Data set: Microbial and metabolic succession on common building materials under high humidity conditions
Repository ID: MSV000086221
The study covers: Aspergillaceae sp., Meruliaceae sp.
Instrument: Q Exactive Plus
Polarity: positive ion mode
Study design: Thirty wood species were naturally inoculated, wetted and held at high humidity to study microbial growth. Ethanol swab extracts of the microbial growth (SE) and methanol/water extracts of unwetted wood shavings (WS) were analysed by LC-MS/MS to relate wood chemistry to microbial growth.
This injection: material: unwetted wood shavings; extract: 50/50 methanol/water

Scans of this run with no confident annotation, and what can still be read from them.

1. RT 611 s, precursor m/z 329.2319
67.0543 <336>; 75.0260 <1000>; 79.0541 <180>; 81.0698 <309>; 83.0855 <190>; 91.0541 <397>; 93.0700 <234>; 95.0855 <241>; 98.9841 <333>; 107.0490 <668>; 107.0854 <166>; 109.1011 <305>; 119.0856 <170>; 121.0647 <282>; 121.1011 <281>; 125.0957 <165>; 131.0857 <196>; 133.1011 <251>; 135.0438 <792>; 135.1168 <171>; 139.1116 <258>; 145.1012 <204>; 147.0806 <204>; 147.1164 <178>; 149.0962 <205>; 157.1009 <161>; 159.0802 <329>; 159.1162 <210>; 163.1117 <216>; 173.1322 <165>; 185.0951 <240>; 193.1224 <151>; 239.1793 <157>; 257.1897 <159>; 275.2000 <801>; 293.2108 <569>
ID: C18H33O5+; most likely C18H32O5 as [M+H]+. No structure assigned. Confidence 0.83.
Peak assignments: 67.0543: C5H7+; 79.0541: C6H7+; 81.0698: C6H9+; 83.0855: C6H11+; 91.0541: C7H7+; 93.0700: C7H9+; 95.0855: C7H11+; 107.0490: C7H7O+; 107.0854: C8H11+; 109.1011: C8H13+; 119.0856: C9H11+; 121.0647: C8H9O+; 121.1011: C9H13+; 125.0957: C8H13O+; 131.0857: C10H11+ (loss of C8H22O5); 133.1011: C10H13+ (loss of C8H20O5); 135.0438: C8H7O2+ (loss of C10H26O3); 135.1168: C10H15+ (loss of C8H18O5); 139.1116: C9H15O+ (loss of C9H18O4); 145.1012: C11H13+ (loss of C7H20O5); 147.0806: C10H11O+ (loss of C8H22O4); 147.1164: C11H15+ (loss of C7H18O5); 149.0962: C10H13O+ (loss of C8H20O4); 157.1009: C12H13+ (loss of C6H20O5); 159.0802: C11H11O+ (loss of C7H22O4); 159.1162: C12H15+ (loss of C6H18O5); 163.1117: C11H15O+ (loss of C7H18O4); 173.1322: C13H17+ (loss of C5H16O5); 239.1793: C18H23+ (loss of H10O5); 257.1897: C18H25O+ (loss of H8O4); 275.2000: C18H27O2+ (loss of 3 H2O); 293.2108: C18H29O3+ (loss of 2 H2O)

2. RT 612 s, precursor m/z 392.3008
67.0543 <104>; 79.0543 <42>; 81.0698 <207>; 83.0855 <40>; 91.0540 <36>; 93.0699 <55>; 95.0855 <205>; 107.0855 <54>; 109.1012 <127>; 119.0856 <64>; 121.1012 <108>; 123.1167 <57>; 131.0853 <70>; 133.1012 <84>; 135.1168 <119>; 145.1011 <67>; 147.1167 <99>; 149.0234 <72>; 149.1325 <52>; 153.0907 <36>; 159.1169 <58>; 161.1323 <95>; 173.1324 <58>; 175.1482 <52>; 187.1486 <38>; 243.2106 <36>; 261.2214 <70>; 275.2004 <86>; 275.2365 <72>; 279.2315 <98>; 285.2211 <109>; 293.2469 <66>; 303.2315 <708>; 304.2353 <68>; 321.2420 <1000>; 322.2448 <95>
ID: Tentative composition C20H42NO6+. Confidence 0.63.
Peak assignments: 67.0543: C5H7+; 79.0543: C6H7+; 81.0698: C6H9+; 93.0699: C7H9+; 95.0855: C7H11+; 107.0855: C8H11+; 109.1012: C8H13+; 119.0856: C9H11+; 121.1012: C9H13+; 123.1167: C9H15+; 131.0853: C10H11+; 133.1012: C10H13+; 135.1168: C10H15+; 145.1011: C11H13+; 147.1167: C11H15+; 149.1325: C11H17+; 159.1169: C12H15+; 161.1323: C12H17+; 173.1324: C13H17+; 175.1482: C13H19+; 261.2214: C18H29O+ (loss of C2H13NO5); 275.2004: C18H27O2+ (loss of C2H15NO4); 275.2365: C19H31O+ (loss of CH11NO5); 279.2315: C18H31O2+ (loss of C2H11NO4); 293.2469: C19H33O2+ (loss of CH9NO4); 303.2315: C20H31O2+ (loss of H11NO4); 321.2420: C20H33O3+ (loss of H9NO3)

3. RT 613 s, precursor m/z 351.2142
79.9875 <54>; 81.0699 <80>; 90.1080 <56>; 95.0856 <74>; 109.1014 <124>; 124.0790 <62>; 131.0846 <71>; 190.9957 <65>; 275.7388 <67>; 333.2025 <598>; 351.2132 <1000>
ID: Tentative composition C18H32NaO5+. Confidence 0.78.
Peak assignments: 81.0699: C6H9+; 95.0856: C7H11+; 109.1014: C8H13+; 131.0846: C10H11+; 333.2025: C18H30NaO4+ (loss of H2O); 351.2132: C18H32NaO5+ (precursor)

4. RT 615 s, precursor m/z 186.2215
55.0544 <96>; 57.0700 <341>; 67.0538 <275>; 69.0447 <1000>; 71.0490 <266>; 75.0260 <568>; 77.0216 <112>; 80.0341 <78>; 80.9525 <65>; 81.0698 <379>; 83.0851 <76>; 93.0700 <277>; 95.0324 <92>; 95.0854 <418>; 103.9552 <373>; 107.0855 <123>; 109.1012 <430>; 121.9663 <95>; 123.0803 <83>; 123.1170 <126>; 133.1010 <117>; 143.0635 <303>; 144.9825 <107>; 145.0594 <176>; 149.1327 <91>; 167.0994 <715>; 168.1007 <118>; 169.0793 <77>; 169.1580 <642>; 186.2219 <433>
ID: Tentative composition C12H28N+. This scan alone may not settle the call. Much of the strong signal is not assigned to this ion.

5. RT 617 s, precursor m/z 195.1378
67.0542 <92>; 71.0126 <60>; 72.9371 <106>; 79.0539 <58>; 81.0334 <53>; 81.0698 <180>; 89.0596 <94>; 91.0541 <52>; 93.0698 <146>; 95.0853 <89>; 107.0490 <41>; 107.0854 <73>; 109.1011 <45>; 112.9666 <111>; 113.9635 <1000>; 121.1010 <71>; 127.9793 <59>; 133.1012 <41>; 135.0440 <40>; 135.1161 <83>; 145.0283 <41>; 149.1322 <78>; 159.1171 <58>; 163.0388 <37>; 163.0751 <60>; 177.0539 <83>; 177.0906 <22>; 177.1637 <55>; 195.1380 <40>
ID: The ion is C12H19O2+. Much of the strong signal is not assigned to this ion.

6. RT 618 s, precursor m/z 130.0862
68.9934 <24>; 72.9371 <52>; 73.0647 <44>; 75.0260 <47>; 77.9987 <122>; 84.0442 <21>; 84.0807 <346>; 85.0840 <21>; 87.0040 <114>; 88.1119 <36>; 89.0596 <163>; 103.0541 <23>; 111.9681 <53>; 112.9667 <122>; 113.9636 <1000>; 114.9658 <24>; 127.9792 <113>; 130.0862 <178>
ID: C6H12NO2+; most likely C6H11NO2 as [M+H]+. No structure assigned. Much of the strong signal is not assigned to this ion.

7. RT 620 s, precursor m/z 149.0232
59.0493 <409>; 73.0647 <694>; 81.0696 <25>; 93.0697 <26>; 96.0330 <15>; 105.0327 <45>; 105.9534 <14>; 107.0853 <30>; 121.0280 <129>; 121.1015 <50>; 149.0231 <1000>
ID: Tentative composition C8H5O3+. This spectrum alone may not be enough to confirm it.

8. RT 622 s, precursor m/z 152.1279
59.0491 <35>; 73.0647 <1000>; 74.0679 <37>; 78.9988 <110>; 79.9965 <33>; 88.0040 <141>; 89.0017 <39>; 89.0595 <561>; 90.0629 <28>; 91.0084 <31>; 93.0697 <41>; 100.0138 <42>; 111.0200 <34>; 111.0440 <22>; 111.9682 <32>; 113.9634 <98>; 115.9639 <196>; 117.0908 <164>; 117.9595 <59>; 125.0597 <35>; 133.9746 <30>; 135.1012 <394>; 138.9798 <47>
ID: Tentatively 2-(2-Ethoxyethoxy)ethanol, CCOCCOCCO (C6H14O3, [M+NH4]+). Confidence 0.67.
Structure candidates for C6H14O3 [M+NH4]+, most likely first: 67% 2-(2-Ethoxyethoxy)ethanol, CCOCCOCCO; 33% not listed
Peak assignments: 73.0647: C4H9O+ (loss of C2H9NO2); 89.0595: C4H9O2+ (loss of C2H9NO); 117.0908: C6H13O2+ (loss of H2O + NH3); 135.1012: C6H15O3+ (loss of NH3)

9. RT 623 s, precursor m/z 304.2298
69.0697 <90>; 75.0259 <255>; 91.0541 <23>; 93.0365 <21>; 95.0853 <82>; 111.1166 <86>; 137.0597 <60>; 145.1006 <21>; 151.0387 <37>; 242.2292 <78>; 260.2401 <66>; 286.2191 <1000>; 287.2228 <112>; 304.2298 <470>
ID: Neutral losses: H2O to 286.2191. Formula candidates: C16H34NO2S+ (82% of fragment height). The first would be C16H33NO2S as [M+H]+. Under C16H34NO2S+: assigned ions: 286.2191 C16H32NOS+, 260.2401 C15H34NS+, 111.1166 C8H15+, 95.0853 C7H11+, 75.0259 C3H7S+, 69.0697 C5H9+. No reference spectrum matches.

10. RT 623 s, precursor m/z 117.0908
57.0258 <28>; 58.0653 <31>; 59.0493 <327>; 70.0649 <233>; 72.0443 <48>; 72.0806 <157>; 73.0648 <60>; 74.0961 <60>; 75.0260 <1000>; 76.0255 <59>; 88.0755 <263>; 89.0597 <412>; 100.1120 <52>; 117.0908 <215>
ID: Neutral losses: C2H4 to 89.0597. Small ions: 89.0597 C4H9O2+, 88.0755 C4H10NO+, 73.0648 C4H9O+, 72.0806 C4H10N+, 70.0649 C4H8N+, 59.0493 C3H7O+. No formula scored well. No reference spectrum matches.

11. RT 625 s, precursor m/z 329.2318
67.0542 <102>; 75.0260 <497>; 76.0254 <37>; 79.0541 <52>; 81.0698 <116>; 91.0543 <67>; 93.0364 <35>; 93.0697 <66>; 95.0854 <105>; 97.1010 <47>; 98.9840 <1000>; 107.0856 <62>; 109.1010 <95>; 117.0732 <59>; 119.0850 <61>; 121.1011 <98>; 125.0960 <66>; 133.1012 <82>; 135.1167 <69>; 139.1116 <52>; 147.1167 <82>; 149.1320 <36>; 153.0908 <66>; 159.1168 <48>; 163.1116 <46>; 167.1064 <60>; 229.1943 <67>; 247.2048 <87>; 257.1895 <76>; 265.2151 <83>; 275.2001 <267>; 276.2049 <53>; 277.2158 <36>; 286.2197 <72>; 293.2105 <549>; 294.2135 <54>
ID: C18H33O5+; most likely C18H32O5 as [M+H]+. No structure assigned. Much of the strong signal is not assigned to this ion.

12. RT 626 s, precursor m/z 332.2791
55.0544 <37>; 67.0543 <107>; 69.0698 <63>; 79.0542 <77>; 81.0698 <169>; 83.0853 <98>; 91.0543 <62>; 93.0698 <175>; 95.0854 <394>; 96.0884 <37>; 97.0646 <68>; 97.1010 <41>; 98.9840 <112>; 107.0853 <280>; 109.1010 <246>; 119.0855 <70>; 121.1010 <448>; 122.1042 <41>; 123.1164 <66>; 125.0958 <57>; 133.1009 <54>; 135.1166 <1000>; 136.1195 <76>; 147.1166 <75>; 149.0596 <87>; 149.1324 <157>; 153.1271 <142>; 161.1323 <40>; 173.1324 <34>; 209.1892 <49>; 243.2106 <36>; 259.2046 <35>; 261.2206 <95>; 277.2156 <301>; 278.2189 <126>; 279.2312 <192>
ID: C18H38NO4+; most likely C18H34O4 as [M+NH4]+. No structure assigned. Confidence 0.83.
Peak assignments: 67.0543: C5H7+; 69.0698: C5H9+; 79.0542: C6H7+; 81.0698: C6H9+; 83.0853: C6H11+; 91.0543: C7H7+; 93.0698: C7H9+; 95.0854: C7H11+; 97.0646: C6H9O+; 97.1010: C7H13+; 107.0853: C8H11+; 109.1010: C8H13+; 119.0855: C9H11+; 121.1010: C9H13+; 123.1164: C9H15+; 125.0958: C8H13O+; 133.1009: C10H13+ (loss of C8H25NO4); 135.1166: C10H15+ (loss of C8H23NO4); 147.1166: C11H15+ (loss of C7H23NO4); 149.1324: C11H17+ (loss of C7H21NO4); 153.1271: C10H17O+ (loss of C8H21NO3); 261.2206: C18H29O+ (loss of H9NO3); 279.2312: C18H31O2+ (loss of 2 H2O + NH3)

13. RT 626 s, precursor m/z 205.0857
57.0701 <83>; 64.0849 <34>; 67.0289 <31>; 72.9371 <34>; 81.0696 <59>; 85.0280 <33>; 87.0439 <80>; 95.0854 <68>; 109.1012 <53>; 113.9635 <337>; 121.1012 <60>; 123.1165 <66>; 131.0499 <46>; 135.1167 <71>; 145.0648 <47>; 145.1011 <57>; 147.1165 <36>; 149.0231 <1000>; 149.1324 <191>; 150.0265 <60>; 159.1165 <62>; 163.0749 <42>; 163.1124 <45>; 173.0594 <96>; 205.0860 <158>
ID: Tentatively Monobutyl phthalate, CCCCOC(=O)c1ccccc1C(=O)O (C12H14O4, [M+H-H2O]+). Confidence 0.53.
Structure candidates for C12H14O4 [M+H-H2O]+, most likely first: 53% Monobutyl phthalate, CCCCOC(=O)c1ccccc1C(=O)O; 47% not listed
Peak assignments: 57.0701: C4H9+ (loss of C8H4O3); 81.0696: C6H9+ (loss of C6H4O3); 87.0439: C4H7O2+ (loss of C8H6O); 121.1012: C9H13+ (loss of C3O3); 131.0499: C9H7O+ (loss of C3H6O2); 145.0648: C10H9O+ (loss of C2H4O2); 149.0231: C8H5O3+ (loss of C4H8); 163.0749: C10H11O2+ (loss of C2H2O); 173.0594: C11H9O2+ (loss of CH4O); 205.0860: C12H13O3+ (precursor)

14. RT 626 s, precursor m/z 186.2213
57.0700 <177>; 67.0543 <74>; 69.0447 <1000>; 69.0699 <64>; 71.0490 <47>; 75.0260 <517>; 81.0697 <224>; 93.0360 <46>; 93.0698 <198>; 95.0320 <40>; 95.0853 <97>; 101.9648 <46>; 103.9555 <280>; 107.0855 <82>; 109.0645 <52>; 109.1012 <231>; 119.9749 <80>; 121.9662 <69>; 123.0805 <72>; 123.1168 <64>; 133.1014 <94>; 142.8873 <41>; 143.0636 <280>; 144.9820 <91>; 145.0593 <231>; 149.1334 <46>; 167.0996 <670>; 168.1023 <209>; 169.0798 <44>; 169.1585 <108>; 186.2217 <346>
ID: Tentative composition C12H28N+. This scan alone may not settle the call. Much of the strong signal is not assigned to this ion.

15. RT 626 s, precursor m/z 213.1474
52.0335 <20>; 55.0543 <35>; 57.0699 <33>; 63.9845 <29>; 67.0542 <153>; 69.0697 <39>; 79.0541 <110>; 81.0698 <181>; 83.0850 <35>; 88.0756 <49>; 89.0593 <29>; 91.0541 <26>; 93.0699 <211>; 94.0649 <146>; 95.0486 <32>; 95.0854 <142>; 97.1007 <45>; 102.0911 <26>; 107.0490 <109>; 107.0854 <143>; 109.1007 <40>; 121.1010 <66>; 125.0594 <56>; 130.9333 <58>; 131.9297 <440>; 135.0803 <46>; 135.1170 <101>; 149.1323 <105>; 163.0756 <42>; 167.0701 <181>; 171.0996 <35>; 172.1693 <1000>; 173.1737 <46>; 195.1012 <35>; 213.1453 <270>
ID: Tentative composition C12H21O3+. This scan alone may not settle the call. Much of the strong signal is not assigned to this ion.

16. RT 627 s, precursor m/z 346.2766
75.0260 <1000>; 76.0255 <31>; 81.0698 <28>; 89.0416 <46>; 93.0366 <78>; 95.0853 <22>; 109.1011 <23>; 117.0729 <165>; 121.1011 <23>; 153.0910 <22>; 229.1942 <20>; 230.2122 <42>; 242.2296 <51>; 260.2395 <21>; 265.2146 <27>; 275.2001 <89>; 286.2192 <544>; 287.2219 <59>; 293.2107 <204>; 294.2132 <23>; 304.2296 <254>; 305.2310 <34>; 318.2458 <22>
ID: Neutral losses: C3H6 to 304.2296. Formula candidates: C19H40NO2S+ (68% of fragment height). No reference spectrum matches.
